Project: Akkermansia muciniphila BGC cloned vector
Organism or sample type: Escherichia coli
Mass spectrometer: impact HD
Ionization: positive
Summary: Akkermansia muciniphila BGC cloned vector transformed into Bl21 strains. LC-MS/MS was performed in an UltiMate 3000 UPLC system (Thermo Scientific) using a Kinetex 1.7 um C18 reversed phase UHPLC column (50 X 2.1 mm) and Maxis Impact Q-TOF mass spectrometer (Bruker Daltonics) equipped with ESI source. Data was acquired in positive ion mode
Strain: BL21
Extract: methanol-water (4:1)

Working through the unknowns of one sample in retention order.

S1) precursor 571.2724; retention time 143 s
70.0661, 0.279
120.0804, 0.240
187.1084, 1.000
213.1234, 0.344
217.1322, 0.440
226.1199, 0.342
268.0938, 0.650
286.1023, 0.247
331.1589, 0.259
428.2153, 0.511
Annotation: No annotation.

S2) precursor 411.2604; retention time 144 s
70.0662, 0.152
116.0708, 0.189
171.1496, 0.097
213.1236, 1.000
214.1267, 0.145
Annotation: Likely CC(C)C(N)C(=O)NC(C(=O)N1CCCC1C(=O)N1CCCC1C(=O)O)C(C)C or a close isomer (C20H34N4O5, [M+H]+). Likely class: Polypeptides.
Peak formulas, by exact mass: 70.0662 C4H8N+; 116.0708 C5H10NO2+; 171.1496 C9H19N2O+; 213.1236 C10H17N2O3+
Ranked candidates for C20H34N4O5 [M+H]+: 0.76 CC(C)C(N)C(=O)NC(C(=O)N1CCCC1C(=O)N1CCCC1C(=O)O)C(C)C; 0.24 not listed

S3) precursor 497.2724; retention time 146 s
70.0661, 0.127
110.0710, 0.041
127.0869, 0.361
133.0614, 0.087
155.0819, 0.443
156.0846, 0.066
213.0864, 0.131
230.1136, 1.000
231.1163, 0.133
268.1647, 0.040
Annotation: [M+H]+ of C22H36N6O7; a weak lead is CCC(C)C(NC(=O)C1CCCN1C(=O)CN)C(=O)N1CCCC1C(=O)NC(CC(N)=O)C(=O)O or something close to it. Likely class: Polypeptides.
Peak formulas, by exact mass: 70.0661 C4H8N+; 110.0710 C5H8N3+; 127.0869 C6H11N2O+; 133.0614 C4H9N2O3+; 155.0819 C7H11N2O2+; 213.0864 C7H11N5O3+•; 230.1136 C9H16N3O4+
Ranked candidates for C22H36N6O7 [M+H]+: 0.30 CCC(C)C(NC(=O)C1CCCN1C(=O)CN)C(=O)N1CCCC1C(=O)NC(CC(N)=O)C(=O)O; 0.10 CC(C)CC(NC(=O)C1CCCN1C(=O)CN)C(=O)N1CCCC1C(=O)NC(CC(N)=O)C(=O)O (in silico); 0.60 not listed

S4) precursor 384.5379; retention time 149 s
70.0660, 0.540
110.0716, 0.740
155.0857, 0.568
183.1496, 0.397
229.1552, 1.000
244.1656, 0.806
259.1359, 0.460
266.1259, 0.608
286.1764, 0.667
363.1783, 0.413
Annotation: Low-mass fragments fit 155.0857 C12H11+, 110.0716 C5H8N3+. Possible markers: 110.0716 (histidine immonium).

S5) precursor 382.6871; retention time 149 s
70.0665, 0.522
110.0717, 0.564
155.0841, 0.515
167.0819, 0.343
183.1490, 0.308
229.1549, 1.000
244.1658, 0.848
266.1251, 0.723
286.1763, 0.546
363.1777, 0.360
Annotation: Low-mass fragments fit 167.0819 C8H11N2O2+, 110.0717 C5H8N3+. Possible markers: 110.0717 (histidine immonium).

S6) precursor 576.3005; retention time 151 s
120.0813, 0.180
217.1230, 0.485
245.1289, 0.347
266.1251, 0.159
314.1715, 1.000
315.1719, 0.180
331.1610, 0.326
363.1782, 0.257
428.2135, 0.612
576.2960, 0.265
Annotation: Tentative composition C23H42N7O10+. This spectrum alone may not be enough to confirm it.
Peak formulas, by exact mass: 120.0813 C8H10N+; 217.1230 C14H17O2+; 245.1289 C14H17N2O2+; 314.1715 C14H24N3O5+; 363.1782 C15H27N2O8+; 428.2135 C18H30N5O7+; 576.2960 precursor

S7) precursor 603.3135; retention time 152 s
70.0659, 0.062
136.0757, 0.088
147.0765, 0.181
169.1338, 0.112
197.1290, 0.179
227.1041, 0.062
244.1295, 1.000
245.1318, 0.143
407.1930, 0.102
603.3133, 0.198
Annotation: Likely CC(C)C(N)C(=O)N1CCCC1C(=O)NC(Cc1ccc(O)cc1)C(=O)N1CCCC1C(=O)NC(CCC(N)=O)C(=O)O or a close isomer (C29H42N6O8, [M+H]+). Likely class: Polypeptides.
Peak formulas, by exact mass: 70.0659 C4H8N+; 136.0757 C8H10NO+; 147.0765 C5H11N2O3+; 169.1338 C9H17N2O+; 197.1290 C10H17N2O2+; 244.1295 C10H18N3O4+; 407.1930 C19H27N4O6+; 603.3133 precursor
Ranked candidates for C29H42N6O8 [M+H]+: 0.78 CC(C)C(N)C(=O)N1CCCC1C(=O)NC(Cc1ccc(O)cc1)C(=O)N1CCCC1C(=O)NC(CCC(N)=O)C(=O)O; 0.22 not listed

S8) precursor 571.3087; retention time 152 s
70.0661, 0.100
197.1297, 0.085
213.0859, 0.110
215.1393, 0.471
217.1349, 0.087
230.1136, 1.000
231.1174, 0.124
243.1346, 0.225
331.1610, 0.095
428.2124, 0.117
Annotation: [M+H]+ of C25H42N6O9; a weak lead is CCC(C)C(NC(=O)C(N)CCC(=O)O)C(=O)NC(C(=O)N1CCCC1C(=O)NC(CC(N)=O)C(=O)O)C(C)C or something close to it.
Peak formulas, by exact mass: 70.0661 C4H8N+; 197.1297 C10H17N2O2+; 213.0859 C7H11N5O3+•; 215.1393 C10H19N2O3+; 217.1349 C13H17N2O+; 230.1136 C9H16N3O4+; 243.1346 C11H19N2O4+; 331.1610 C13H23N4O6+
Ranked candidates for C25H42N6O9 [M+H]+: 0.13 CCC(C)C(NC(=O)C(N)CCC(=O)O)C(=O)NC(C(=O)N1CCCC1C(=O)NC(CC(N)=O)C(=O)O)C(C)C; 0.87 not listed

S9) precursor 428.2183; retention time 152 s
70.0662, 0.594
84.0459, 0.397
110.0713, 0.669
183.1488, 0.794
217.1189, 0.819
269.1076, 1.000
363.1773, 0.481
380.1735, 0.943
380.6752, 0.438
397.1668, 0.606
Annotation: Low-mass fragments fit 110.0713 C5H8N3+. Possible markers: 110.0713 (histidine immonium).

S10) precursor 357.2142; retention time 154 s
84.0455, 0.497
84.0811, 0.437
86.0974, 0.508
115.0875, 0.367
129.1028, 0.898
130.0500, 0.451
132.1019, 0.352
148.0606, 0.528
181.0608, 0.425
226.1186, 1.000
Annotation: C16H29N4O5+; most likely C16H28N4O5 as [M+H]+. No structure assigned.
Peak formulas, by exact mass: 84.0455 C4H6NO+; 84.0811 C5H10N+; 86.0974 C5H12N+; 115.0875 C5H11N2O+; 129.1028 C6H13N2O+; 130.0500 C5H8NO3+; 132.1019 C6H14NO2+; 148.0606 C5H10NO4+; 181.0608 C8H9N2O3+; 226.1186 C10H16N3O3+

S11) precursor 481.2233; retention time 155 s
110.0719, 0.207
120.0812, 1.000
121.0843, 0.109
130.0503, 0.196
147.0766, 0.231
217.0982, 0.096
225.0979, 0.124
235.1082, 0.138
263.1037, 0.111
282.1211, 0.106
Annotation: Low-mass fragments fit 147.0766 C5H11N2O3+, 130.0503 C5H8NO3+, 120.0812 C8H10N+, 110.0719 C5H8N3+. Possible markers: 120.0812 (phenylalanine immonium), 110.0719 (histidine immonium).

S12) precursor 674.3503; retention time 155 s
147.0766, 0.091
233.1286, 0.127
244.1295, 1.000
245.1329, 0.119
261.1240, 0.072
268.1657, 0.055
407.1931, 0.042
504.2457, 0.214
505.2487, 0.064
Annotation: [M+H]+ of C32H47N7O9; a weak lead is CC(N)C(=O)NC(C(=O)N1CCCC1C(=O)NC(Cc1ccc(O)cc1)C(=O)N1CCCC1C(=O)NC(CCC(N)=O)C(=O)O)C(C)C or something close to it.
Peak formulas, by exact mass: 147.0766 C5H11N2O3+; 233.1286 C13H17N2O2+; 244.1295 C10H18N3O4+; 261.1240 C14H17N2O3+; 268.1657 C13H22N3O3+; 407.1931 C19H27N4O6+; 504.2457 C24H34N5O7+
Ranked candidates for C32H47N7O9 [M+H]+: 0.51 CC(N)C(=O)NC(C(=O)N1CCCC1C(=O)NC(Cc1ccc(O)cc1)C(=O)N1CCCC1C(=O)NC(CCC(N)=O)C(=O)O)C(C)C; 0.49 not listed

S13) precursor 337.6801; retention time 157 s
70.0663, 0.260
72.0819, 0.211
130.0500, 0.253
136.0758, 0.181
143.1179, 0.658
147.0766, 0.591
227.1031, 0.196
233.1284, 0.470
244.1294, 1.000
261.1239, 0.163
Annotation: Low-mass fragments fit 136.0758 C8H10NO+, 130.0500 C5H8NO3+. Possible markers: 136.0758 (tyrosine immonium).

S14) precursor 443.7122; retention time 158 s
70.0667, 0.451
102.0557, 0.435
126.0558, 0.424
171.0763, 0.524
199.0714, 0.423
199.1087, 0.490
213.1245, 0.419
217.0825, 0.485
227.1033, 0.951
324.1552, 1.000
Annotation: Low-mass fragments fit 171.0763 C7H11N2O3+, 126.0558 C6H8NO2+, 102.0557 C4H8NO2+.

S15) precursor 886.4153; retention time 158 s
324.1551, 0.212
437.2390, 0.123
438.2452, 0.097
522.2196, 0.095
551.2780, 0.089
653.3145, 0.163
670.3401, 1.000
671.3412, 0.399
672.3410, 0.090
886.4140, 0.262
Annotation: C37H60N9O16+; most likely C37H59N9O16 as [M+H]+. No structure assigned.

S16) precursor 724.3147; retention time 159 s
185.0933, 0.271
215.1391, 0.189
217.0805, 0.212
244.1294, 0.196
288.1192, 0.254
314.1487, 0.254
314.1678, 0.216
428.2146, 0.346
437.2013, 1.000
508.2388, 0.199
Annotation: C31H46N7O13+; most likely C31H45N7O13 as [M+H]+. No structure assigned. Likely class: Polypeptides.
Peak formulas, by exact mass: 185.0933 C8H13N2O3+; 215.1391 C10H19N2O3+; 217.0805 C6H11N5O4+•; 244.1294 C10H18N3O4+; 288.1192 C11H18N3O6+; 314.1678 C9H24N5O7+
Ranked candidates for C31H45N7O13 [M+H]+: 0.16 CC(NC(=O)C(CCC(=O)O)NC(=O)C(N)CO)C(=O)N1CCCC1C(=O)NC(CO)C(=O)NC(Cc1ccccc1)C(=O)NC(CO)C(=O)O (in silico); 0.04 CC(NC(=O)C(CO)NC(=O)C(N)CCC(=O)O)C(=O)N1CCCC1C(=O)NC(CO)C(=O)NC(Cc1ccccc1)C(=O)NC(CO)C(=O)O (in silico); 0.80 not listed

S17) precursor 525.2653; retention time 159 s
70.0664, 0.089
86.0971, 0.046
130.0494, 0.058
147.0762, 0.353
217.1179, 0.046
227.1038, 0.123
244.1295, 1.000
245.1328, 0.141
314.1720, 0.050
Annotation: C23H37N6O8+; most likely C23H36N6O8 as [M+H]+. No structure assigned. Likely class: Polypeptides.
Peak formulas, by exact mass: 86.0971 C5H12N+; 130.0494 C5H8NO3+; 147.0762 C5H11N2O3+; 244.1295 C10H18N3O4+; 314.1720 C14H24N3O5+
Ranked candidates for C23H36N6O8 [M+H]+: 0.09 CC(C)CC(NC(=O)CNC(=O)C1CCC(=O)N1)C(=O)N1CCCC1C(=O)NC(CCC(N)=O)C(=O)O (in silico); 0.04 CCC(C)C(NC(=O)CNC(=O)C1CCC(=O)N1)C(=O)N1CCCC1C(=O)NC(CCC(N)=O)C(=O)O (in silico); 0.87 not listed

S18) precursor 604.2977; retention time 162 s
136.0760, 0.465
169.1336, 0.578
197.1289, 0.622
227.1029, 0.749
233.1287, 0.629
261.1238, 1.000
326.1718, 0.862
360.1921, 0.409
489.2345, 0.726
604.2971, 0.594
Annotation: Likely beta-casochemotide-1, CC(C)C(NC(=O)C1CCCN1C(=O)C(N)Cc1ccc(O)cc1)C(=O)NC(CCC(=O)O)C(=O)N1CCCC1C(=O)O or a close isomer (C29H41N5O9, [M+H]+). Likely class: Polypeptides.
Peak formulas, by exact mass: 136.0760 C8H10NO+; 169.1336 C9H17N2O+; 197.1289 C10H17N2O2+; 227.1029 C10H15N2O4+; 233.1287 C13H17N2O2+; 261.1238 C14H17N2O3+; 326.1718 C15H24N3O5+; 360.1921 C19H26N3O4+; 489.2345 C24H33N4O7+; 604.2971 precursor
Ranked candidates for C29H41N5O9 [M+H]+: 0.74 beta-casochemotide-1, CC(C)C(NC(=O)C1CCCN1C(=O)C(N)Cc1ccc(O)cc1)C(=O)NC(CCC(=O)O)C(=O)N1CCCC1C(=O)O; 0.26 not listed

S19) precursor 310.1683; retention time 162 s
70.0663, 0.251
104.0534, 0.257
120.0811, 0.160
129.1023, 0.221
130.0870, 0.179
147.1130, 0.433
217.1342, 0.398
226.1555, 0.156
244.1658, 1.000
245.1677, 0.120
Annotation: Low-mass fragments fit 130.0870 C6H12NO2+, 129.1023 C6H13N2O+, 120.0811 C8H10N+. Possible markers: 120.0811 (phenylalanine immonium).

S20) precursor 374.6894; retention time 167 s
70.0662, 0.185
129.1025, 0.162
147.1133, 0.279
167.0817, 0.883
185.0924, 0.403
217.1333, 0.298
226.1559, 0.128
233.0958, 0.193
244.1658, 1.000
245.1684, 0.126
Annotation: Low-mass fragments fit 167.0817 C8H11N2O2+, 147.1133 C6H15N2O2+, 129.1025 C6H13N2O+.

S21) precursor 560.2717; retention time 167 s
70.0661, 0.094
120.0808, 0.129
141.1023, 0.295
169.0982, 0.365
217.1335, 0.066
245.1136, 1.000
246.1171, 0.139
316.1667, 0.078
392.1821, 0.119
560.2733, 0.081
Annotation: Likely CC(N)C(=O)N1CCCC1C(=O)NC(Cc1ccccc1)C(=O)N1CCCC1C(=O)NC(CCC(=O)O)C(=O)O or a close isomer (C27H37N5O8, [M+H]+). Likely class: Polypeptides.
Peak formulas, by exact mass: 70.0661 C4H8N+; 120.0808 C8H10N+; 141.1023 C7H13N2O+; 169.0982 C8H13N2O2+; 217.1335 C13H17N2O+; 245.1136 C10H17N2O5+; 316.1667 C17H22N3O3+; 392.1821 C19H26N3O6+; 560.2733 precursor
Ranked candidates for C27H37N5O8 [M+H]+: 0.77 CC(N)C(=O)N1CCCC1C(=O)NC(Cc1ccccc1)C(=O)N1CCCC1C(=O)NC(CCC(=O)O)C(=O)O; 0.23 not listed

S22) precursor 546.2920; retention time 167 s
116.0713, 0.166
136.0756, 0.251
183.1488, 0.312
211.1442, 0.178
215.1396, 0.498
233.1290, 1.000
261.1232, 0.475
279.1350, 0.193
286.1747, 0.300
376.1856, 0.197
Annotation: C27H40N5O7+; most likely C27H39N5O7 as [M+H]+. No structure assigned. Likely class: Polypeptides.
Peak formulas, by exact mass: 116.0713 C5H10NO2+; 136.0756 C8H10NO+; 211.1442 C11H19N2O2+; 215.1396 C10H19N2O3+; 233.1290 C13H17N2O2+; 261.1232 C14H17N2O3+; 279.1350 C14H19N2O4+

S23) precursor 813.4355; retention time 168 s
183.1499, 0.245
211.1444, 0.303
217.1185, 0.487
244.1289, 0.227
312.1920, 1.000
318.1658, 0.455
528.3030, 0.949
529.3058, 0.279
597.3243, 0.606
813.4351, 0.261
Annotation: C36H61N8O13+; most likely C36H60N8O13 as [M+H]+. No structure assigned.
Peak formulas, by exact mass: 183.1499 C10H19N2O+; 211.1444 C11H19N2O2+; 217.1185 C9H17N2O4+; 312.1920 C15H26N3O4+; 813.4351 precursor

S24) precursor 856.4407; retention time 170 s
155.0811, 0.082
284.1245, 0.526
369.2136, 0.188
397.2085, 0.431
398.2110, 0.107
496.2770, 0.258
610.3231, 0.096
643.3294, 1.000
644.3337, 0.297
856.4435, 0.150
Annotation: C37H62N9O14+; most likely C37H61N9O14 as [M+H]+. No structure assigned. Likely class: Carboxylic acids and derivatives.
Peak formulas, by exact mass: 155.0811 C7H11N2O2+; 284.1245 C12H18N3O5+; 856.4435 precursor
Ranked candidates for C37H61N9O14 [M+H]+: 0.07 CCC(C)C(NC(=O)C(CCC(=O)O)NC(=O)CNC(=O)C1CCCN1C(=O)C(NC(=O)C(N)CC(N)=O)C(C)C)C(=O)NC(C(=O)NC(CCC(=O)O)C(=O)O)C(C)C (in silico); 0.04 CC(C)CC(NC(=O)C(CCC(=O)O)NC(=O)CNC(=O)C1CCCN1C(=O)C(NC(=O)C(N)CC(N)=O)C(C)C)C(=O)NC(C(=O)NC(CCC(=O)O)C(=O)O)C(C)C (in silico); 0.89 not listed

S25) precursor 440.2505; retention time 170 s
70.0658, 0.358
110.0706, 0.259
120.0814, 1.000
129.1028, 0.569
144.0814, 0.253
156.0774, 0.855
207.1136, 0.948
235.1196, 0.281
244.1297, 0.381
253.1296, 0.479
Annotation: Low-mass fragments fit 156.0774 C6H10N3O2+, 144.0814 C10H10N+, 129.1028 C6H13N2O+, 120.0814 C8H10N+, 70.0658 C4H8N+. Possible markers: 120.0814 (phenylalanine immonium), 70.0658 (proline immonium). Formula candidates: C20H34N5O6+ (score 0.10, explains 86%).

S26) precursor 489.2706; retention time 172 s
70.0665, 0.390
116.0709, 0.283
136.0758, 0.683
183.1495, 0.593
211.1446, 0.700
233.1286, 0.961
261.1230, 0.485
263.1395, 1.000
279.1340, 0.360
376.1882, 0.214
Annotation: [M+H]+ of C25H36N4O6; a weak lead is CC(C)CC(N)C(=O)N1CCCC1C(=O)NC(Cc1ccc(O)cc1)C(=O)N1CCCC1C(=O)O or something close to it. Likely class: Polypeptides.
Peak formulas, by exact mass: 116.0709 C5H10NO2+; 136.0758 C8H10NO+; 183.1495 C10H19N2O+; 211.1446 C11H19N2O2+; 233.1286 C13H17N2O2+; 263.1395 C14H19N2O3+; 279.1340 C14H19N2O4+; 376.1882 C19H26N3O5+
Ranked candidates for C25H36N4O6 [M+H]+: 0.34 CC(C)CC(N)C(=O)N1CCCC1C(=O)NC(Cc1ccc(O)cc1)C(=O)N1CCCC1C(=O)O; 0.06 CCC(C)C(N)C(=O)N1CCCC1C(=O)NC(Cc1ccc(O)cc1)C(=O)N1CCCC1C(=O)O (in silico); 0.60 not listed

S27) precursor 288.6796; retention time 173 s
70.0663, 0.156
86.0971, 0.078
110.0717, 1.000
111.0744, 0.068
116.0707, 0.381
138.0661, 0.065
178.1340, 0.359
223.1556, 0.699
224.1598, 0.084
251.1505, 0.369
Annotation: Low-mass fragments fit 86.0971 C5H12N+.

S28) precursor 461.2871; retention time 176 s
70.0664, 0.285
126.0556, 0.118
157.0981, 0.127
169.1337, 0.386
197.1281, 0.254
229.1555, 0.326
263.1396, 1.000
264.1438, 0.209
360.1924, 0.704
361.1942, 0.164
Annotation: Low-mass fragments fit 169.1337 C9H17N2O+, 157.0981 C7H13N2O2+, 126.0556 C6H8NO2+.

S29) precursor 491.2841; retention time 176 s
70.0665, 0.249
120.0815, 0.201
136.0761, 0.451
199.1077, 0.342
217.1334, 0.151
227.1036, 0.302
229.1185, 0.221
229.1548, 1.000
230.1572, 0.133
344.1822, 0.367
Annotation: Tentative composition C25H39N4O6+.
Peak formulas, by exact mass: 120.0815 C8H10N+; 136.0761 C8H10NO+; 199.1077 C9H15N2O3+; 217.1334 C13H17N2O+; 227.1036 C10H15N2O4+; 229.1185 C10H17N2O4+; 229.1548 C11H21N2O3+; 344.1822 C15H26N3O6+

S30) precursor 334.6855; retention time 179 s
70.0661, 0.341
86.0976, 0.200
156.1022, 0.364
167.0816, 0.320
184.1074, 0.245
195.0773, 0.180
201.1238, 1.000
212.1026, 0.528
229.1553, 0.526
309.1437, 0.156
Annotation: No confident match or formula.
